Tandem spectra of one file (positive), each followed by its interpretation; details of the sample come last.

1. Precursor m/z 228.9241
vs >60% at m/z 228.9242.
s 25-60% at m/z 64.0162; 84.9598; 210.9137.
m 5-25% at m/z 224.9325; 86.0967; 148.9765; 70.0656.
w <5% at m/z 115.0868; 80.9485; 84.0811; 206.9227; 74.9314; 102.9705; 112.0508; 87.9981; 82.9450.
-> Reads as inorganic or metal-containing ion. This scan alone may not settle the call. (p = 0.78). Observed at 0.5 min.

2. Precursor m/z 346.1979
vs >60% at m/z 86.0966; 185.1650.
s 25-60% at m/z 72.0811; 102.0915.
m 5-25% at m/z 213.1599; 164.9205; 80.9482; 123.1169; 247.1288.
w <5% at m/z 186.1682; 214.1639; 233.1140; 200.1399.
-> Ion C15H28N3O6+, likely [M+H]+ of C15H27N3O6; structure open. This scan alone may not settle the call. (p = 0.89). Observed at 0.5 min.
Peak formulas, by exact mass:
  72.0811 C4H10N+
  86.0966 C5H12N+
  102.0915 C5H12NO+
  123.1169 C9H15+
  185.1650 C10H21N2O+
  213.1599 C11H21N2O2+
  247.1288 C10H19N2O5+
Possible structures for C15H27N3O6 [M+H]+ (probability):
  0.39 Glu-Val-Val, CC(C)C(NC(=O)C(NC(=O)C(N)CCC(=O)O)C(C)C)C(=O)O
  0.04 Leu-Asp-Val, CC(C)CC(N)C(=O)NC(CC(=O)O)C(=O)NC(C(=O)O)C(C)C
  0.04 Asp-Leu-Val, CC(C)CC(NC(=O)C(N)CC(=O)O)C(=O)NC(C(=O)O)C(C)C
  0.53 something else

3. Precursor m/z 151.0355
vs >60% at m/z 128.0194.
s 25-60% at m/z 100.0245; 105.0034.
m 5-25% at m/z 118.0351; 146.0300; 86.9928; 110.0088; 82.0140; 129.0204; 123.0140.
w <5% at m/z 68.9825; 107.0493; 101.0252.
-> Likely magnesium adduct ion: MgC5H7N2O2+. (p = 0.79). Observed at 0.6 min.

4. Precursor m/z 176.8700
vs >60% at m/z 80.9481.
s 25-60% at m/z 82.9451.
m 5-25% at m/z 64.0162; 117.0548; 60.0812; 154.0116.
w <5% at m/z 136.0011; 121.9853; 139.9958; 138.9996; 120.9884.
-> Reads as inorganic or metal-containing ion. This scan alone may not settle the call. (p = 0.78). Observed at 0.3 min.

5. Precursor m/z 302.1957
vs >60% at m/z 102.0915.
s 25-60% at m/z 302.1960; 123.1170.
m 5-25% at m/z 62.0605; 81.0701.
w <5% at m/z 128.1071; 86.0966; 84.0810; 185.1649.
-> [M+H]+ of C15H27NO5; best candidate, uncertain: CC1(C)CC(OC(=O)CCC(=O)O)CC(C)(C)N1CCO. (p = 0.65). Observed at 0.6 min.
Peak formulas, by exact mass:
  62.0605 C2H8NO+
  81.0701 C6H9+
  102.0915 C5H12NO+
  123.1170 C9H15+
  302.1960 C15H28NO5+ precursor
Possible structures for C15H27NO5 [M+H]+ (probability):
  0.65 CC1(C)CC(OC(=O)CCC(=O)O)CC(C)(C)N1CCO
  0.05 CC1(C)CC(O)CC(C)(C)N1CCOC(=O)CCC(=O)O
  0.04 CCON1C(C)(C)CC(OC(=O)CCC(=O)O)CC1(C)C
  0.03 CC(O)N1C(C)(C)CC(OC(=O)CCC(=O)O)CC1(C)C
  0.23 something else

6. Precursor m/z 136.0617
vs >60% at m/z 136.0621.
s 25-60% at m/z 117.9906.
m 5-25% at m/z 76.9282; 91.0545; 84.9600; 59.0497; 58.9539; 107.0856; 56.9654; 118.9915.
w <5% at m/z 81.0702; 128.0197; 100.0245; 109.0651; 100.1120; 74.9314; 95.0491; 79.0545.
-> Composition C5H6N5+; not identified further. Observed at 0.5 min.

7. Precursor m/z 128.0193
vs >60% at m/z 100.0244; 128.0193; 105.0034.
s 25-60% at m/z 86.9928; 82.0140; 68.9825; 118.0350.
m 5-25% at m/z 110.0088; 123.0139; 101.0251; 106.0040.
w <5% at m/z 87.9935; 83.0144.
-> Likely magnesium adduct ion: MgC3H6NO3+. (p = 0.73). Observed at 0.2 min.

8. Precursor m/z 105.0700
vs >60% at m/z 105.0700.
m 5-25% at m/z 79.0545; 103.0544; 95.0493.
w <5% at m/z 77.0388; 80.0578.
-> Composition C8H9+; not identified further. Observed at 0.6 min.

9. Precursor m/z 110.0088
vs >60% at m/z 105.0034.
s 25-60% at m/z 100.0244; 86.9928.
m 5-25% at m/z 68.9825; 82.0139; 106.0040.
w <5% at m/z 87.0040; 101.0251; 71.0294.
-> Likely magnesium adduct ion: MgC3H4NO2+. (p = 0.96). Observed at 0.4 min.

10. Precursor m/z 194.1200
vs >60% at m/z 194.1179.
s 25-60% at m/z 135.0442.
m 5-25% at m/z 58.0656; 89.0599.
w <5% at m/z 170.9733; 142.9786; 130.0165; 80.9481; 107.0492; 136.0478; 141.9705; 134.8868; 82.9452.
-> Ion C11H16NO2+, likely [M+H]+ of C11H15NO2; structure open. (p = 0.84). Observed at 0.6 min.
Peak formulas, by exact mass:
  58.0656 C3H8N+
  107.0492 C7H7O+
  135.0442 C8H7O2+
  194.1179 C11H16NO2+ precursor
Possible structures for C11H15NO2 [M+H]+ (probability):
  0.20 Butyl 4-aminobenzoate, CCCCOC(=O)c1ccc(N)cc1
  0.04 pentyl pyridine-4-carboxylate, CCCCCOC(=O)c1ccncc1
  0.76 something else

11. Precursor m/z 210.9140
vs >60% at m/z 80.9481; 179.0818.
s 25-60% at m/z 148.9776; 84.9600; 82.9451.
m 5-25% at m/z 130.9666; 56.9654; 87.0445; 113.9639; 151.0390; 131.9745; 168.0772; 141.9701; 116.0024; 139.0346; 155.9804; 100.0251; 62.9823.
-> Reads as inorganic or metal-containing ion. (p = 0.80). Observed at 0.5 min.

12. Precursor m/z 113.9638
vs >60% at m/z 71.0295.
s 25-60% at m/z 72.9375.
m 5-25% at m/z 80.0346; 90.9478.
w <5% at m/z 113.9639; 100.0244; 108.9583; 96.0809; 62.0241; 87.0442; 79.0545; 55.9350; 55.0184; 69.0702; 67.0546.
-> Likely iron adduct ion: FeC2H4NO+. This scan alone may not settle the call. (p = 0.95). Observed at 0.7 min.

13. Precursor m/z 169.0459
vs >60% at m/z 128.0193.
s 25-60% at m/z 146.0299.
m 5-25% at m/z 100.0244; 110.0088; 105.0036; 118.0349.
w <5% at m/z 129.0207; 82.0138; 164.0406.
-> Likely magnesium adduct ion: MgC5H9N2O3+. (p = 0.93). Observed at 0.2 min.

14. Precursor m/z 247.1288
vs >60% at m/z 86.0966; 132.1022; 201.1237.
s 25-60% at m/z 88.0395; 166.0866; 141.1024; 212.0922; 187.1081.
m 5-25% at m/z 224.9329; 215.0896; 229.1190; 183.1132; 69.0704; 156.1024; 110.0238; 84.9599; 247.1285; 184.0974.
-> Ion C10H19N2O5+, likely [M+H]+ of C10H18N2O5; structure open. Class: Carboxylic acids and derivatives. (p = 0.97). Observed at 0.6 min.
Peak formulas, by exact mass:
  69.0704 C5H9+
  86.0966 C5H12N+
  88.0395 C3H6NO2+
  110.0238 C5H4NO2+
  132.1022 C6H14NO2+
  141.1024 C7H13N2O+
  156.1024 C8H14NO2+
  166.0866 C9H12NO2+
  183.1132 C9H15N2O2+
  184.0974 C9H14NO3+
  187.1081 C8H15N2O3+
  201.1237 C9H17N2O3+
  212.0922 C10H14NO4+
  229.1190 C10H17N2O4+
  247.1285 C10H19N2O5+ precursor
Possible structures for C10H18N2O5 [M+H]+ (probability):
  0.30 aspartylleucine, CC(C)CC(NC(=O)C(N)CC(=O)O)C(=O)O
  0.23 Asp-Ile, CCC(C)C(NC(=O)C(N)CC(=O)O)C(=O)O
  0.47 something else

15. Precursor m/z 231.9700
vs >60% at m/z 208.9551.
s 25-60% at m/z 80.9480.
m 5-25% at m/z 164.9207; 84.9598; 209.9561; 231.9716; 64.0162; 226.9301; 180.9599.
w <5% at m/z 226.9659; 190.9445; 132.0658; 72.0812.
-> Reads as inorganic or metal-containing ion. (p = 0.80). Observed at 0.4 min.

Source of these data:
Source given for the study: environmental samples
Instrument: Q Exactive
Preparation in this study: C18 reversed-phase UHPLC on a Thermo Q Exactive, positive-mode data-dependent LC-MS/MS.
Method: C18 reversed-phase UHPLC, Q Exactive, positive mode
Project: EMP 500 Metabolomics
